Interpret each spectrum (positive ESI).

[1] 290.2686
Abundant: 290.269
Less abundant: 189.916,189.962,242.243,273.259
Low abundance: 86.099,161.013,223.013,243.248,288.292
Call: Best ion formula, uncertain: C16H36NO3+. A better scan would help confirm this. Eluted at 3.8 min.

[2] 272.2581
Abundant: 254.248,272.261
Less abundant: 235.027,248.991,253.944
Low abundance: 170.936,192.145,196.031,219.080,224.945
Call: Losses from the precursor: H2O to 254.248. Candidate ion formulas, none certain: C16H34NO2+ (19% of fragment height). Eluted at 3.8 min.

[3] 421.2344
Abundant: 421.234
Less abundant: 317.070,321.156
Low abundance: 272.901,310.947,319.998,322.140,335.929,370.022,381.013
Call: Best ion formula, uncertain: C18H39NaO7P+. A better scan would help confirm this. Eluted at 4.6 min.

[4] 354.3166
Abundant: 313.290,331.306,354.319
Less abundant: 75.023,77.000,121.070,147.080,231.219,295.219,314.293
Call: No confident match or formula. Eluted at 5.0 min.

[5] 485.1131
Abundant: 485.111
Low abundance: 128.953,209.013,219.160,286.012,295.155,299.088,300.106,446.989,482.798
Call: Best ion formula, uncertain: C23H21F3N2NaO3S+. This ion alone may not settle the call. Eluted at 5.1 min.

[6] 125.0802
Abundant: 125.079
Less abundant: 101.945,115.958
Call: Likely inorganic or metal-containing ion. A better scan would help confirm this. Confidence 0.77. Eluted at 5.3 min.

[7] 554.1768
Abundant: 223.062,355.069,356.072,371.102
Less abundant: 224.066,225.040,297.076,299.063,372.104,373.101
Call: Likely siloxane background ion. A better scan would help confirm this. Confidence 0.91. Eluted at 5.4 min.

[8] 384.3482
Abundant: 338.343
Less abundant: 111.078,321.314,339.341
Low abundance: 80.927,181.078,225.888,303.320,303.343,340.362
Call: Best ion formula, uncertain: C23H46NO3+. A better scan would help confirm this. Confidence 0.90. Eluted at 5.5 min.
Peaks: 338.343 = C22H44NO+ loss of CH2O2 | 321.314 = C22H41O+ loss of CH5NO2 | 111.078 = C7H11O+

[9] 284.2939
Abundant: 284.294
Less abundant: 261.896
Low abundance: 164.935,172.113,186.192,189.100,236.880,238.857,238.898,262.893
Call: The ion is C18H38NO+. A better scan would help confirm this. Eluted at 5.5 min.

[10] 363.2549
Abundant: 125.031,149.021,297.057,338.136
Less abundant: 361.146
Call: Best ion formula, uncertain: C22H35O4+. A better scan would help confirm this. Much of the strong signal is not assigned to this ion. Eluted at 5.6 min.

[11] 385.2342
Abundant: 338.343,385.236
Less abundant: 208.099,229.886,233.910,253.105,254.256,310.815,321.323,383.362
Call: The ion is C22H34NaO4+. This ion alone may not settle the call. Eluted at 5.6 min.

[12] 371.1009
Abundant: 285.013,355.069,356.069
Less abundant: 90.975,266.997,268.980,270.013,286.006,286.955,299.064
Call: Likely siloxane background ion. Confidence 0.95. Eluted at 5.7 min.

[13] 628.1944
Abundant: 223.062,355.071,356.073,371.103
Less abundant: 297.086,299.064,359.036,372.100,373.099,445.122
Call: Likely siloxane background ion. Confidence 0.95. Eluted at 5.7 min.

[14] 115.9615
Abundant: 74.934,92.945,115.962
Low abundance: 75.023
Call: Likely inorganic or metal-containing ion. Confidence 0.80. Eluted at 5.8 min.

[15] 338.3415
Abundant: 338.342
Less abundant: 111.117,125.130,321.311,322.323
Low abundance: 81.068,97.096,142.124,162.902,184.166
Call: A weak lead: FA 22:1 amide, C22H43NO, [M+H]+. Eluted at 5.9 min.

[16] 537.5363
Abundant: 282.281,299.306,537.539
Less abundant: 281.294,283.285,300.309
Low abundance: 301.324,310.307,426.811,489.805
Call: Tentatively N-[2-(hexadecanoylamino)ethyl]hexadecanamide, CCCCCCCCCCCCCCCC(=O)NCCNC(=O)CCCCCCCCCCCCCCC or a related isomer (C34H68N2O2, [M+H]+). Likely class: Fatty Acyls. Confidence 0.64. Eluted at 6.0 min.
Peaks: 537.539 = C34H69N2O2+ (precursor) | 299.306 = C18H39N2O+ | 282.281 = C18H36NO+ | 281.294 = C18H37N2+
Possible structures for C34H68N2O2 [M+H]+ (probability): 0.64 N-[2-(hexadecanoylamino)ethyl]hexadecanamide, CCCCCCCCCCCCCCCC(=O)NCCNC(=O)CCCCCCCCCCCCCCC | 0.36 other

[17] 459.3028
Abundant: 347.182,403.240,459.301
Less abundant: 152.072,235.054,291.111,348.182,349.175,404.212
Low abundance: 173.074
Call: C28H44O3P+; most likely C28H43O3P as [M+H]+. No structure assigned. A better scan would help confirm this. Confidence 0.85. Eluted at 6.0 min.
Peaks: 459.301 = C28H44O3P+ (precursor) | 403.240 = C24H36O3P+ loss of C4H8 | 291.111 = C16H20O3P+ loss of C12H24
Possible structures for C28H43O3P [M+H]+ (probability): 0.44 bis(2,4-ditert-butylphenyl) hydrogen phosphite, CC(C)(C)c1ccc(OP(O)Oc2ccc(C(C)(C)C)cc2C(C)(C)C)c(C(C)(C)C)c1 | 0.03 bis(3,5-ditert-butylphenyl) hydrogen phosphite, CC(C)(C)c1cc(OP(O)Oc2cc(C(C)(C)C)cc(C(C)(C)C)c2)cc(C(C)(C)C)c1 | 0.03 bis(3,4-ditert-butylphenyl) hydrogen phosphite, CC(C)(C)c1ccc(OP(O)Oc2ccc(C(C)(C)C)c(C(C)(C)C)c2)cc1C(C)(C)C | 0.50 other

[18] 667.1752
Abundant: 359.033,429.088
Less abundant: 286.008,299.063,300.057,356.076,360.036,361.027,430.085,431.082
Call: Likely siloxane background ion. A better scan would help confirm this. Confidence 0.93. Eluted at 6.1 min.

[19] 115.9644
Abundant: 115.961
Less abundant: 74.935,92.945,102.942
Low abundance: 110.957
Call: Likely inorganic or metal-containing ion. Confidence 0.80. Eluted at 6.2 min.

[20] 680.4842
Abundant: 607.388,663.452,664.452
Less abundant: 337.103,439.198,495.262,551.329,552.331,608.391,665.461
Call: Best ion formula, uncertain: C42H67NO4P+. A better scan would help confirm this. Confidence 0.80. Eluted at 6.3 min.
Peaks: 664.452 = C41H63NO4P+ loss of CH4 | 663.452 = C42H64O4P+ loss of NH3 | 607.388 = C38H56O4P+ loss of C4H11N | 551.329 = C34H48O4P+ loss of C8H19N | 495.262 = C30H40O4P+ loss of C12H27N | 439.198 = C26H32O4P+

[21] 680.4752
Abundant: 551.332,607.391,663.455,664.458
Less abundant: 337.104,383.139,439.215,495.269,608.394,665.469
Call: [M+NH4]+ of C42H63O4P, probably Tris(2,4-di-tert-butylphenyl)phosphate, CC(C)(C)c1ccc(OP(=O)(Oc2ccc(C(C)(C)C)cc2C(C)(C)C)Oc2ccc(C(C)(C)C)cc2C(C)(C)C)c(C(C)(C)C)c1. A better scan would help confirm this. Confidence 0.72. Eluted at 6.3 min.
Peaks: 663.455 = C42H64O4P+ loss of NH3 | 607.391 = C38H56O4P+ loss of C4H11N | 551.332 = C34H48O4P+ loss of C8H19N | 495.269 = C30H40O4P+ loss of C12H27N | 383.139 = C22H24O4P+
Possible structures for C42H63O4P [M+NH4]+ (probability): 0.72 Tris(2,4-di-tert-butylphenyl)phosphate, CC(C)(C)c1ccc(OP(=O)(Oc2ccc(C(C)(C)C)cc2C(C)(C)C)Oc2ccc(C(C)(C)C)cc2C(C)(C)C)c(C(C)(C)C)c1 | 0.28 other

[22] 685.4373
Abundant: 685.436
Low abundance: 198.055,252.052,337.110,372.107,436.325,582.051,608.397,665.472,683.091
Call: The ion is C42H63NaO4P+. This ion alone may not settle the call. Eluted at 6.4 min.

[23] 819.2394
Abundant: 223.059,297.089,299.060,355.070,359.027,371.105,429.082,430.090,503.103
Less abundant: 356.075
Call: Likely siloxane background ion. A better scan would help confirm this. Confidence 0.93. Eluted at 6.4 min.

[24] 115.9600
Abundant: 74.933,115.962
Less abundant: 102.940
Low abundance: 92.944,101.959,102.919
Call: Likely inorganic or metal-containing ion. Confidence 0.80. Eluted at 6.6 min.

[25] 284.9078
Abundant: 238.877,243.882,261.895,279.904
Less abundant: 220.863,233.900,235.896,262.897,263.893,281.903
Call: Likely inorganic or metal-containing ion. Confidence 0.80. Eluted at 6.7 min.

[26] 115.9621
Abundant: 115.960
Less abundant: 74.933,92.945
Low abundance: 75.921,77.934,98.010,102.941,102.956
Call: Likely inorganic or metal-containing ion. A better scan would help confirm this. Confidence 0.78. Eluted at 6.8 min.

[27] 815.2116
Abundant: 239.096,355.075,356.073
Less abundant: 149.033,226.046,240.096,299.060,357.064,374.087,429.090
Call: Likely siloxane background ion. A better scan would help confirm this. Confidence 0.93. Eluted at 6.8 min.

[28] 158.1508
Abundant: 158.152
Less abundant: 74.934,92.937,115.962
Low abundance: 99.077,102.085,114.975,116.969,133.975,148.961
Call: Likely inorganic or metal-containing ion. A better scan would help confirm this. Confidence 0.65. Eluted at 7.1 min.

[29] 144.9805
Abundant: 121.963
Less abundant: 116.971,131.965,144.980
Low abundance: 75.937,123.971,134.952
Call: Best ion formula, uncertain: C2H7ClO3P+. A better scan would help confirm this. Much of the strong signal is not assigned to this ion. Eluted at 7.1 min.

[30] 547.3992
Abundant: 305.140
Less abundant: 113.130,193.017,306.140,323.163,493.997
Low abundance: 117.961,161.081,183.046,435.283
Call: C33H55O6+; most likely C33H54O6 as [M+H]+. No structure assigned. Likely class: Benzene and substituted derivatives. Confidence 0.78. Eluted at 7.2 min.
Peaks: 305.140 = C17H21O5+ | 161.081 = C7H13O4+
Possible structures for C33H54O6 [M+H]+ (probability): 0.30 Tris(2-ethylhexyl)trimellitate, CCCCC(CC)COC(=O)c1ccc(C(=O)OCC(CC)CCCC)c(C(=O)OCC(CC)CCCC)c1 | 0.18 trioctyl benzene-1,2,4-tricarboxylate, CCCCCCCCOC(=O)c1ccc(C(=O)OCCCCCCCC)c(C(=O)OCCCCCCCC)c1 | 0.52 other

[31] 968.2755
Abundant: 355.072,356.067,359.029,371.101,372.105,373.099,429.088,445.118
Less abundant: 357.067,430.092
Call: Likely siloxane background ion. Confidence 0.95. Eluted at 7.3 min.

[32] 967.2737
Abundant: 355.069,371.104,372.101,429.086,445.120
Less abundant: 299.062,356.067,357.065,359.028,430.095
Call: Likely siloxane background ion. Confidence 0.95. Eluted at 7.3 min.

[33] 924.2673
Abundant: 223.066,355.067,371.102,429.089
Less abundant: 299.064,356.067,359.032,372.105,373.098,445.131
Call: Likely siloxane background ion. A better scan would help confirm this. Confidence 0.93. Eluted at 7.3 min.

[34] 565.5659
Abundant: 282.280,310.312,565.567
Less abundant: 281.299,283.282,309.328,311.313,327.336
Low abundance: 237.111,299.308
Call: Likely N-[2-(hexadecanoylamino)ethyl]octadecanamide, CCCCCCCCCCCCCCCCCC(=O)NCCNC(=O)CCCCCCCCCCCCCCC or a close isomer (C36H72N2O2, [M+H]+). Likely class: Fatty Acyls. A better scan would help confirm this. Confidence 0.74. Eluted at 7.4 min.
Peaks: 565.567 = C36H73N2O2+ (precursor) | 327.336 = C20H43N2O+ | 310.312 = C20H40NO+ | 309.328 = C20H41N2+ | 282.280 = C18H36NO+
Possible structures for C36H72N2O2 [M+H]+ (probability): 0.74 N-[2-(hexadecanoylamino)ethyl]octadecanamide, CCCCCCCCCCCCCCCCCC(=O)NCCNC(=O)CCCCCCCCCCCCCCC | 0.26 other

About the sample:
Sample origin: Homo sapiens
Acquired on: maXis
Study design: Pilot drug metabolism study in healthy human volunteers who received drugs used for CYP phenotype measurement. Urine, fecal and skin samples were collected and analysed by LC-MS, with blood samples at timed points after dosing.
Sample metadata: clinical group: healthy; material: urine
Title: DrugMetabolism
Keywords: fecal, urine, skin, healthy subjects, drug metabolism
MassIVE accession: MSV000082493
